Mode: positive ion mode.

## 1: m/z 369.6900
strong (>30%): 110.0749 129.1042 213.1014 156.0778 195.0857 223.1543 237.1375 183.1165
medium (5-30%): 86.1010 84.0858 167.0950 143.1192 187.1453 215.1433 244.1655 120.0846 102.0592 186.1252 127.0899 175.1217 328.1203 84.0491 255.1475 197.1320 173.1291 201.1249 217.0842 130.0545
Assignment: Not annotated. Retention 197 s.

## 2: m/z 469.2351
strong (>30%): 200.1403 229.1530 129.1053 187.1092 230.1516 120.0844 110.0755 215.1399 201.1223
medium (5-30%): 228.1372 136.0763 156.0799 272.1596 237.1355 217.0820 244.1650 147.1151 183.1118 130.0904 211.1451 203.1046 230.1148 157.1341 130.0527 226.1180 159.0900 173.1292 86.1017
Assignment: Fragments with one fitting formula: 157.1341 C8H17N2O+, 136.0763 C8H10NO+. Possible markers: 136.0763 (tyrosine immonium). Retention 204 s.

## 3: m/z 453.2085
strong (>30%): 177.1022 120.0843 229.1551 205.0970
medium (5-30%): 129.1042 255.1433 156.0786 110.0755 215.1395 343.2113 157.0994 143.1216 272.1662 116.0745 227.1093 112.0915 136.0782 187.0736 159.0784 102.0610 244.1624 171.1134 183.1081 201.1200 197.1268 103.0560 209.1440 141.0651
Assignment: Mass differences fit C12H20O10 to 129.1042. Fragments with one fitting formula: 171.1134 C8H15N2O2+. Retention 194 s.

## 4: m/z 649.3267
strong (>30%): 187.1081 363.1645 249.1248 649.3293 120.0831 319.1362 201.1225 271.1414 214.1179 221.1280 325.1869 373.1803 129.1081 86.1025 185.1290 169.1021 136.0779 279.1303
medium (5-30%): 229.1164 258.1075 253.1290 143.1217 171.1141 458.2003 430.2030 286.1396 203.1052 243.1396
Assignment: Fragments with one fitting formula: 169.1021 C13H13+. Retention 208 s.

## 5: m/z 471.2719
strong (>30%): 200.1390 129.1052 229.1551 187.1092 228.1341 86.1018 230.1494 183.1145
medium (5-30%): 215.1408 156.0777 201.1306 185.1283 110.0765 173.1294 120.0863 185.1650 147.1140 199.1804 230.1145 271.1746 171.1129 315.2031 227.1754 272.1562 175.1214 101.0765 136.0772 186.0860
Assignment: Unassigned. Retention 203 s.

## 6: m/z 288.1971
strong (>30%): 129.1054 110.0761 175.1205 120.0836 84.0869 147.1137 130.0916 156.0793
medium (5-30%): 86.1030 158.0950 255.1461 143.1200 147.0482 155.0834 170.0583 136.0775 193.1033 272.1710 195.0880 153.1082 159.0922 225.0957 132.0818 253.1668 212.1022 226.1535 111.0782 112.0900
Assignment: No annotation. Retention 204 s.

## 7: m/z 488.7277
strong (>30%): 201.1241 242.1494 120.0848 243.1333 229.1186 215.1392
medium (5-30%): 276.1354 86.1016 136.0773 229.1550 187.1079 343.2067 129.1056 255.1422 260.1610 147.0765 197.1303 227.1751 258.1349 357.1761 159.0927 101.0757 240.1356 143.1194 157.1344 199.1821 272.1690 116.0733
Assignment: Fragments with one fitting formula: 157.1344 C8H17N2O+, 147.0765 C5H11N2O3+. Retention 215 s.

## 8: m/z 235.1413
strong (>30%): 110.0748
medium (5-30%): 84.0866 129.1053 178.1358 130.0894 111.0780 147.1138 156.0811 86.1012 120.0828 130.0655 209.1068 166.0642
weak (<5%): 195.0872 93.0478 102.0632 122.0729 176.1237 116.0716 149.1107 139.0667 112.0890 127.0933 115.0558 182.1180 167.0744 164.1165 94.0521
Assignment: Not annotated. Retention 194 s.

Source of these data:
Organism or sample type: Mus musculus
Acquired on: maXis 4G
Study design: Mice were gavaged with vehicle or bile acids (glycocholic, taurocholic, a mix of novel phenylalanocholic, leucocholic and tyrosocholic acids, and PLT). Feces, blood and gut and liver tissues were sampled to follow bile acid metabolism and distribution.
This injection: material: jejunum; treatment: taurocholic acid gavage; extract: methanol-water (7:3)
Title: Bile acids gavage experiment
Tags: bile acids, mice
